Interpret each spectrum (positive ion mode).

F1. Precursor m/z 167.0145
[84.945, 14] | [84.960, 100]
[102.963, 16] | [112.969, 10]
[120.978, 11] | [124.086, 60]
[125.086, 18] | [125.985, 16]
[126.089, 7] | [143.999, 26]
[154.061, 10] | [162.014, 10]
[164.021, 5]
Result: Reads as calcium adduct ion (CaC5H7N2O2+). Estimated probability 0.89. Eluted at 12.5 min.

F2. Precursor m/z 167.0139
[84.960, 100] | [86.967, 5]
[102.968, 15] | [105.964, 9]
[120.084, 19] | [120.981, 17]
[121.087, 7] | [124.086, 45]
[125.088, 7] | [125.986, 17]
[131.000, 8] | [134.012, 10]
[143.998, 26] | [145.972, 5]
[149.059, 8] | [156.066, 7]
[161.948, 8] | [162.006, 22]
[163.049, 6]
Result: Reads as calcium adduct ion (CaC5H7N2O2+). Estimated probability 0.89. Eluted at 12.5 min.

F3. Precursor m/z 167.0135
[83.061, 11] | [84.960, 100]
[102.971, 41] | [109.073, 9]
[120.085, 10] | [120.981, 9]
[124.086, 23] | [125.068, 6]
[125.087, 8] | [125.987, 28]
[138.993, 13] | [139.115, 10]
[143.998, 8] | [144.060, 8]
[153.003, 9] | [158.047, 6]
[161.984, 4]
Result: Reads as calcium adduct ion (CaC5H7N2O2+). Estimated probability 0.89. Eluted at 12.5 min.

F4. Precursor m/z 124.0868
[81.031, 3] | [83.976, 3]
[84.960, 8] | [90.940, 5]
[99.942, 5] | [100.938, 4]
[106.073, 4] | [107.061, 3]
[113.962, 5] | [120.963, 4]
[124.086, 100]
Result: Best ion formula, uncertain: C6H10N3+. A better scan would help confirm this. Eluted at 12.5 min.

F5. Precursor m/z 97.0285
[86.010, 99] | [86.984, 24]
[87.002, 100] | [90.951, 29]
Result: Ion formula C5H5O2+; adduct and structure open. A better scan would help confirm this. Eluted at 12.5 min.

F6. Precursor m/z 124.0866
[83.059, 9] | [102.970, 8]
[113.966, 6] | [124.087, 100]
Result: Best ion formula, uncertain: C6H10N3+. A better scan would help confirm this. Eluted at 12.6 min.

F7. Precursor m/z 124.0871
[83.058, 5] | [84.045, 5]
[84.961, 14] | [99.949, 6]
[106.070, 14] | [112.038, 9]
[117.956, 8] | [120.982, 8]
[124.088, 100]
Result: Best ion formula, uncertain: C6H10N3+. A better scan would help confirm this. Eluted at 12.7 min.

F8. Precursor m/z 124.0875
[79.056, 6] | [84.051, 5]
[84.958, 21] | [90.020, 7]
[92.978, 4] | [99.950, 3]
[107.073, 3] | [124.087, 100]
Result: C6H10N3+; most likely C6H9N3 as [M+H]+. No structure assigned. Eluted at 12.7 min.

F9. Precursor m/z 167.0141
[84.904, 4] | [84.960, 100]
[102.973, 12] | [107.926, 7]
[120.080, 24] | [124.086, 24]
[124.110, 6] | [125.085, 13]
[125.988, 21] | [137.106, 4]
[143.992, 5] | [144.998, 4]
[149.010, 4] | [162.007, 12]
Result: Reads as inorganic or metal-containing ion. Estimated probability 0.80. Eluted at 12.7 min.

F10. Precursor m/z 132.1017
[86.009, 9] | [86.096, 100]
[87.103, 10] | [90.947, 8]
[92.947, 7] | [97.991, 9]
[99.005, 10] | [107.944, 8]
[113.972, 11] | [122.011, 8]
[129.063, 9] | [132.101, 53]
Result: C6H14NO2+; most likely C6H13NO2 as [M+H]+. No structure assigned. Likely class: Carboxylic acids and derivatives. Estimated probability 0.90. Eluted at 12.8 min.
Candidates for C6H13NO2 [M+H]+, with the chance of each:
  Leucine, CC(C)CC(N)C(=O)O 0.34
  Isoleucine, CCC(C)C(N)C(=O)O 0.04
  something else 0.62
Assigned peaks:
  132.101 C6H14NO2+ (precursor)
  86.096 C5H12N+ loss of CH2O2

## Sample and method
Organism: Escherichia coli
Instrument: maXis 4G
Preparation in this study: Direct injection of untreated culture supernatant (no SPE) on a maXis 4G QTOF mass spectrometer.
Method: direct injection, maXis 4G
Setting: American Gut bloom isolates
Extract: untreated, no SPE
Material: culture supernatant
Data set: AMG Bloom Attack untreated supernatant
Keywords: bloom, bacteria, cultures
